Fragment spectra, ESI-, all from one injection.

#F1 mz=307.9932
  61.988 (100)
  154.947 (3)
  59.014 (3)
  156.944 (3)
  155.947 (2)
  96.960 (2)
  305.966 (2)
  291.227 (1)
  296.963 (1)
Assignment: Formula candidates: C13H11BrNO3-, score 0.10. Elutes at 40 s. CE 30.

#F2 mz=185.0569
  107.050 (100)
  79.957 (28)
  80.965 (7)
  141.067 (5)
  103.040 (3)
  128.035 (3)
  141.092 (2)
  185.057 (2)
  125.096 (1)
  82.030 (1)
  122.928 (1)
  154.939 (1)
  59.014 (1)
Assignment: Ion C7H9N2O4-, likely [M-H]- of C7H10N2O4; structure open. Elutes at 48 s. CE 30.

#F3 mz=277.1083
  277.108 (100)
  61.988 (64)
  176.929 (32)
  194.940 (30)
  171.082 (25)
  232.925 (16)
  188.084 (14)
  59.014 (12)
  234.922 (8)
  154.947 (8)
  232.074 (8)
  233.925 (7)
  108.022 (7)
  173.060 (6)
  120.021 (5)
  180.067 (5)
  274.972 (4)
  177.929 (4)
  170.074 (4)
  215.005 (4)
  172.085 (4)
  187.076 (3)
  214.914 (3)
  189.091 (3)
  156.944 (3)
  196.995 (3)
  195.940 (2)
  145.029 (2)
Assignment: Tentative composition C15H17O5-. The call may need more than this one scan. Elutes at 64 s. CE 30.

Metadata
Species: Homo sapiens
Instrument: Thermo Q Exactive Orbitrap
Clinical group: healthy control
Material: blood serum
Treatment: ayahuasca
Sample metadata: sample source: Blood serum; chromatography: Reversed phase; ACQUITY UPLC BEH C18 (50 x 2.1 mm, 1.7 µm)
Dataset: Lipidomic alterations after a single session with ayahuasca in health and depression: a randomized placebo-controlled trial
